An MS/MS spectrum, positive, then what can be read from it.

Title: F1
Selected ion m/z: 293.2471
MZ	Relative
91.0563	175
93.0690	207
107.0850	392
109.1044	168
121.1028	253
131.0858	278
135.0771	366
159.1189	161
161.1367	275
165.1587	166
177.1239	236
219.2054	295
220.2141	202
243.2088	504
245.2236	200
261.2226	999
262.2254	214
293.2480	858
A weak lead: FA 18:3 methyl ester, C19H32O2, [M+H]+. RT = 7.1 min

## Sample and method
Sample origin: Homo sapiens
Mass spectrometer: maXis
Preparation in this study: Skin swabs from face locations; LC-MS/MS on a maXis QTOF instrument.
Material: facial skin swab
Time: day 14, 4 hours after use
Treatment: Colgate facial cleanser
Dataset: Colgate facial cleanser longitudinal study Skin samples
Tags: Facial cleanser, skin, temporal
